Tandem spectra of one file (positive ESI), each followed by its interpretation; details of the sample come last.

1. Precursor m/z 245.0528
245.052 : 100 precursor | 154.026 : 44 C8H5NNaO+ (loss of C2H5NO3) | 120.043 : 30 | 217.067 : 13 | 172.060 : 5 | 153.019 : 5 C7H5O4+ (loss of C3H5N2Na) | 121.046 : 5 | 98.029 : 4 | 155.029 : 3 | 218.068 : 2 | 126.042 : 2 | 103.023 : 2 | 86.069 : 2 | 173.060 : 2 | 148.030 : 2 | 137.027 : 2 | 131.009 : 2 | 105.038 : 1
Annotation: Tentative composition C10H10N2NaO4+. Confidence 0.69. Retention 2.6 min.

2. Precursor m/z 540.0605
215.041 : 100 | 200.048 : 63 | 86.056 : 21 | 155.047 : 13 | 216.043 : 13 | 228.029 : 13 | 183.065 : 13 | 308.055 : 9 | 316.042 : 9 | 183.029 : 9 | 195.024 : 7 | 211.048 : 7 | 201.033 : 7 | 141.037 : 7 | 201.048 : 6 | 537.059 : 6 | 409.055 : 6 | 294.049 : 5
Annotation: Tentative formulas, best first: C25H18NO11S+ (score 0.14, explains 90%). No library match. Retention 2.6 min.

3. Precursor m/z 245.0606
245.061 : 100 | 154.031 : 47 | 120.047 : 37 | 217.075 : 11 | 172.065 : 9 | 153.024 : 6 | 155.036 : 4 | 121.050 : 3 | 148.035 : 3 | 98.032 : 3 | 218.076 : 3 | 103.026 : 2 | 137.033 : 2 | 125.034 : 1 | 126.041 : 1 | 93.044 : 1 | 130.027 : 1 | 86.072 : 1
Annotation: Tentative formulas, best first: C9H14ClN4S+ (score 0.26, explains 60%). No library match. Retention 2.5 min.

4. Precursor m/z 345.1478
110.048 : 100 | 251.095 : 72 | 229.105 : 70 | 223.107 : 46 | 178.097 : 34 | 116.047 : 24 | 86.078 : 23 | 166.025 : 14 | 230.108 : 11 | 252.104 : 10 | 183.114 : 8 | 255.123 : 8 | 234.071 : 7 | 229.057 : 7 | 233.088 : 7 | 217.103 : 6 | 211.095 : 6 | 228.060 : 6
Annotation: Tentative formulas, best first: C15H25N2O5S+ (score 0.13, explains 89%). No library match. Retention 2.7 min.

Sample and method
Study organism: Escherichia coli
Mass spectrometer: maXis 4G
Sample: medium: tryptic soy broth; material: culture supernatant; extract: solid-phase extraction, methanol eluate
Data set: AMG Bloom Attack
